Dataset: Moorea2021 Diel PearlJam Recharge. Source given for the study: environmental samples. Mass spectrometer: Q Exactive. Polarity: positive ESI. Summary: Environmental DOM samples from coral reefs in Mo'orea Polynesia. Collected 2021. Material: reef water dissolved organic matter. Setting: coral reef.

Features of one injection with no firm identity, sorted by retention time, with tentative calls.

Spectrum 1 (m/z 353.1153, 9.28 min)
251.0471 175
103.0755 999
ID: Best ion formula, uncertain: C17H22O6P+. Class: Organic phosphoric acids and derivatives. This scan alone may not settle the call.
Candidates for C17H21O6P [M+H]+, with the chance of each: COCCOCCOP(=O)(Oc1ccccc1)Oc1ccccc1 (in silico), p=12% | something else, p=88%
Assigned peaks: m/z 103.0755 C5H11O2+ | m/z 251.0471 C12H12O4P+

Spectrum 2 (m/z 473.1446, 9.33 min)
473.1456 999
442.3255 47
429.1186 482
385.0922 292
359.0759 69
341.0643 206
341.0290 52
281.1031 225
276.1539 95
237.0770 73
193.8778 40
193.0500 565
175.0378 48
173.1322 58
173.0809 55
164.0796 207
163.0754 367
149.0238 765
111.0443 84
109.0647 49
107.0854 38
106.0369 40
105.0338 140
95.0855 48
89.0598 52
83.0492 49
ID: [M+H]+ of C24H24O10; a weak lead is O=C1OCCOCCOC(=O)c2ccc(cc2)C(=O)OCCOCCOC(=O)c2ccc1cc2 or something close to it. Class: Carboxylic acids and derivatives.
Candidates for C24H24O10 [M+H]+, with the chance of each: O=C1OCCOCCOC(=O)c2ccc(cc2)C(=O)OCCOCCOC(=O)c2ccc1cc2, p=26% | O=C1OCCOCCOC(=O)c2ccccc2C(=O)OCCOCCOC(=O)c2ccccc21, p=6% | something else, p=68%
Assigned peaks: m/z 83.0492 C5H7O+ | m/z 89.0598 C4H9O2+ | m/z 95.0855 C7H11+ | m/z 105.0338 C7H5O+ | m/z 107.0854 C8H11+ | m/z 109.0647 C7H9O+ | m/z 111.0443 C6H7O2+ | m/z 149.0238 C8H5O3+ | m/z 163.0754 C10H11O2+ | m/z 173.0809 C8H13O4+ | m/z 173.1322 C13H17+ | m/z 193.0500 C10H9O4+ | m/z 237.0770 C12H13O5+ | m/z 281.1031 C14H17O6+ | m/z 341.0290 C17H9O8+ | m/z 359.0759 C18H15O8+ | m/z 385.0922 C20H17O8+ loss of C4H8O2 | m/z 429.1186 C22H21O9+ loss of C2H4O | m/z 473.1456 precursor

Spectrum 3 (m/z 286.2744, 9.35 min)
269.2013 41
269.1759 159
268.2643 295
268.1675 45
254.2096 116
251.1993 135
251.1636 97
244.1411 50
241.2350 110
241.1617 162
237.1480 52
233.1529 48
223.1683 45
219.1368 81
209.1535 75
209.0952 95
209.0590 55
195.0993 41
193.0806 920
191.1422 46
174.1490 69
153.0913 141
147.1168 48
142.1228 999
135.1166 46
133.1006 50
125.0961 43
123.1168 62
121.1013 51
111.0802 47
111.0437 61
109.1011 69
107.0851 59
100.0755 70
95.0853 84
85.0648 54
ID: Ion formula C17H36NO2+; adduct and structure open.

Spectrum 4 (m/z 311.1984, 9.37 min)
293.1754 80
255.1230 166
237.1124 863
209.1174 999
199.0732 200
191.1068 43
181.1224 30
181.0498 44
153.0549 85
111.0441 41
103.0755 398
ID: Best ion formula, uncertain: C14H32O5P+. This spectrum alone may not be enough to confirm it. Some main peaks are unassigned, so the spectrum may be mixed.

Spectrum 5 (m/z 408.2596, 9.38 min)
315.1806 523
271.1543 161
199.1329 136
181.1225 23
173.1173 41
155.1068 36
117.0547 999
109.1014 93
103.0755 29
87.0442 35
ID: Likely formula C19H34O8 ([M+NH4]+, ion C19H38NO8+).
Assigned peaks: m/z 109.1014 C8H13+ | m/z 117.0547 C5H9O3+ | m/z 173.1173 C9H17O3+ | m/z 199.1329 C11H19O3+ | m/z 315.1806 C16H27O6+ loss of C3H11NO2

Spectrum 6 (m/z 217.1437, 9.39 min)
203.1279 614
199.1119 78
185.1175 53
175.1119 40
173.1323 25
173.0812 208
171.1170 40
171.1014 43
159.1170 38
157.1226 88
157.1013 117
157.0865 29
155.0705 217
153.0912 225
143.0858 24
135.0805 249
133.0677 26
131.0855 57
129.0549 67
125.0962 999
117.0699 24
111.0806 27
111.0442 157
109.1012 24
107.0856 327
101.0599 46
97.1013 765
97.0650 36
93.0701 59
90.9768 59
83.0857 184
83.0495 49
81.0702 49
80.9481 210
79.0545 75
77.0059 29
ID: [M+H]+ of C11H20O4; best candidate, uncertain: Dimethyl azelate, COC(=O)CCCCCCCC(=O)OC. Class: Fatty Acyls.
Candidates for C11H20O4 [M+H]+, with the chance of each: Dimethyl azelate, COC(=O)CCCCCCCC(=O)OC, p=69% | 10-Methoxy-10-oxodecanoic acid, COC(=O)CCCCCCCCC(=O)O, p=4% | something else, p=27%
Assigned peaks: m/z 79.0545 C6H7+ | m/z 81.0702 C6H9+ | m/z 83.0495 C5H7O+ | m/z 83.0857 C6H11+ | m/z 93.0701 C7H9+ | m/z 97.1013 C7H13+ | m/z 101.0599 C5H9O2+ | m/z 107.0856 C8H11+ | m/z 111.0442 C6H7O2+ | m/z 125.0962 C8H13O+ loss of C3H8O3 | m/z 129.0549 C6H9O3+ loss of C5H12O | m/z 131.0855 C10H11+ loss of CH10O4 | m/z 135.0805 C9H11O+ loss of C2H10O3 | m/z 153.0912 C9H13O2+ loss of C2H8O2 | m/z 155.0705 C8H11O3+ loss of C3H10O | m/z 157.1226 C9H17O2+ loss of C2H4O2 | m/z 171.1014 C9H15O3+ loss of C2H6O | m/z 173.0812 C8H13O4+ loss of C3H8 | m/z 185.1175 C10H17O3+ loss of CH4O | m/z 203.1279 C10H19O4+ loss of CH2

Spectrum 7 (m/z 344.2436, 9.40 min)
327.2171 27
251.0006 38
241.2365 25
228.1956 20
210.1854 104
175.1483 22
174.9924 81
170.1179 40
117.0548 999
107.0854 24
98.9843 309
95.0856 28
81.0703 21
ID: Best ion formula, uncertain: C18H34NO5+.
Assigned peaks: m/z 117.0548 C5H9O3+ | m/z 170.1179 C9H16NO2+ | m/z 210.1854 C13H24NO+

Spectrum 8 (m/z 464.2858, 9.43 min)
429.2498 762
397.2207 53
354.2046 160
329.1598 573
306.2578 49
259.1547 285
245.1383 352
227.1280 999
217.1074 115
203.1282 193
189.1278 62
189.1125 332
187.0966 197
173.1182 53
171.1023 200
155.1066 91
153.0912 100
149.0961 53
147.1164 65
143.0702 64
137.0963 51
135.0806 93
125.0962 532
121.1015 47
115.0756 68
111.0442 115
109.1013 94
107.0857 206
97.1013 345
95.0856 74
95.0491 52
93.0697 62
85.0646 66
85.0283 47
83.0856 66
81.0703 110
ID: Precursor loses H2O + NH3 to 429.2498. Ranked ion formulas (unconfirmed): C22H42NO9+ (score 0.79, explains 92%). Assuming C22H42NO9+: main product ions: 429.2498 C22H37O8+, 259.1547 C13H23O5+, 245.1383 C12H21O5+, 227.1280 C12H19O4+, 217.1074 C10H17O5+, 203.1282 C10H19O4+, 189.1278 C13H17O+, 189.1125 C9H17O4+, 187.0966 C9H15O4+, 173.1182 C9H17O3+, 171.1023 C9H15O3+, 155.1066 C9H15O2+, 153.0912 C9H13O2+, 149.0961 C10H13O+, 147.1164 C11H15+, 143.0702 C7H11O3+, 137.0963 C9H13O+, 135.0806 C9H11O+, 125.0962 C8H13O+, 121.1015 C9H13+, 115.0756 C6H11O2+, 111.0442 C6H7O2+, 109.1013 C8H13+, 107.0857 C8H11+, 97.1013 C7H13+, 95.0856 C7H11+, 95.0491 C6H7O+, 93.0697 C7H9+, 85.0646 C5H9O+, 85.0283 C4H5O2+, 83.0856 C6H11+, 81.0703 C6H9+.

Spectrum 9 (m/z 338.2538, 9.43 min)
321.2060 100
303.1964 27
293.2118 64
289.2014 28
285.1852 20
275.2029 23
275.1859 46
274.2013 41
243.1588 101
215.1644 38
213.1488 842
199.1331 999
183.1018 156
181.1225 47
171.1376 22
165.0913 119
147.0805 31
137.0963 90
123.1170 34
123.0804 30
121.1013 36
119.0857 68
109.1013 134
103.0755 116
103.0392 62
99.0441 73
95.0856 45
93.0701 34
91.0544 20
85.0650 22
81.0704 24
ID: Likely formula C16H32O6 ([M+NH4]+, ion C16H36NO6+). Some main peaks are unassigned, so the spectrum may be mixed.

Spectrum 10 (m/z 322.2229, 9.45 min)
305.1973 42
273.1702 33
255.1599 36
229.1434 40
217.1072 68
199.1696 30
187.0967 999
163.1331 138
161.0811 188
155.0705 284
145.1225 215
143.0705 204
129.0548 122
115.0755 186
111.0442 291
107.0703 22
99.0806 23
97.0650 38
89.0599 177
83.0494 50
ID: Ion formula C15H32NO6+; adduct and structure open.
Assigned peaks: m/z 83.0494 C5H7O+ | m/z 89.0599 C4H9O2+ | m/z 111.0442 C6H7O2+ | m/z 115.0755 C6H11O2+ | m/z 129.0548 C6H9O3+ | m/z 143.0705 C7H11O3+ | m/z 145.1225 C8H17O2+ | m/z 155.0705 C8H11O3+ | m/z 161.0811 C7H13O4+ | m/z 163.1331 C8H19O3+ | m/z 229.1434 C12H21O4+ loss of C3H11NO2

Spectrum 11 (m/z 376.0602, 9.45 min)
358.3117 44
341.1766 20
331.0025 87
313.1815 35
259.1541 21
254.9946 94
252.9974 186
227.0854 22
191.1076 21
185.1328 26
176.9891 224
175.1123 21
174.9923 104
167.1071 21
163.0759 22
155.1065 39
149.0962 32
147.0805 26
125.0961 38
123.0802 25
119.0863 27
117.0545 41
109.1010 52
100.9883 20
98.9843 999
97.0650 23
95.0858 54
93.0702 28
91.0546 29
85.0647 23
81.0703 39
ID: Small ions: 109.1010 C8H13+, 95.0858 C7H11+.

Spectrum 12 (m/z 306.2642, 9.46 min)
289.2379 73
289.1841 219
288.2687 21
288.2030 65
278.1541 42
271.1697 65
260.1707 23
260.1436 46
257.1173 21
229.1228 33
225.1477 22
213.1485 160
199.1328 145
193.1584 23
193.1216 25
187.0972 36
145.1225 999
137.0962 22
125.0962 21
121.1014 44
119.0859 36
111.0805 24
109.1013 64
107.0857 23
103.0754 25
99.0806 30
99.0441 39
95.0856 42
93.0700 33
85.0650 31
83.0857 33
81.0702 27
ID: Best ion formula, uncertain: C16H36NO4+. This scan alone may not settle the call.
Assigned peaks: m/z 95.0856 C7H11+ | m/z 109.1013 C8H13+ | m/z 121.1014 C9H13+ | m/z 145.1225 C8H17O2+ | m/z 289.2379 C16H33O4+ loss of NH3

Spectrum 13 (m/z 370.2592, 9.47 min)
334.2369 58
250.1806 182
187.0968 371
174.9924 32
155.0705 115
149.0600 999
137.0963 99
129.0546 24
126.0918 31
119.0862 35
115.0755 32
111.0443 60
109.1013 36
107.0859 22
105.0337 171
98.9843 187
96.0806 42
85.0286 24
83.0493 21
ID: Best ion formula, uncertain: C20H36NO5+.
Assigned peaks: m/z 96.0806 C6H10N+ | m/z 105.0337 C7H5O+ | m/z 111.0443 C6H7O2+ | m/z 137.0963 C9H13O+ | m/z 149.0600 C9H9O2+ | m/z 155.0705 C8H11O3+ | m/z 187.0968 C9H15O4+ | m/z 250.1806 C15H24NO2+

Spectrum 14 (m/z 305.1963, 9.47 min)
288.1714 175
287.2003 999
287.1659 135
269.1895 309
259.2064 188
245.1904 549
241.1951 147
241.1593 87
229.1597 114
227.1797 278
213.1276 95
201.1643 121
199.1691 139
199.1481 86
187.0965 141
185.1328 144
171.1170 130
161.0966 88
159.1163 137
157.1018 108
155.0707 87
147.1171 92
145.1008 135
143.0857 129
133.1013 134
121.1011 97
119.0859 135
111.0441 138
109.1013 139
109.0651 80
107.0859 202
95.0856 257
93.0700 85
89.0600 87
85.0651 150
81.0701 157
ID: Ion formula C15H29O6+; adduct and structure open. This scan alone may not settle the call.

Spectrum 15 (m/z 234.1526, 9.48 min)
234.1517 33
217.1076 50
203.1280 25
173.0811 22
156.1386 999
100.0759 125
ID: Best ion formula, uncertain: C11H24NO2S+.
Assigned peaks: m/z 100.0759 C5H10NO+ | m/z 156.1386 C9H18NO+ loss of C2H6OS | m/z 234.1517 precursor

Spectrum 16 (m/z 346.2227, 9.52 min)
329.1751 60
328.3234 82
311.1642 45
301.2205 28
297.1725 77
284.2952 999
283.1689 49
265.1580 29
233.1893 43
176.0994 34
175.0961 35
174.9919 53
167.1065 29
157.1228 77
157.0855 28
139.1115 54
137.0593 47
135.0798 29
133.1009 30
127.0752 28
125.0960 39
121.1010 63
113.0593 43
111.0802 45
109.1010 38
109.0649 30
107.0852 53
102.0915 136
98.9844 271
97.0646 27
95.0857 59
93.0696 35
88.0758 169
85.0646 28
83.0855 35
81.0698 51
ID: Ion formula C17H32NO6+; adduct and structure open. This scan alone may not settle the call.
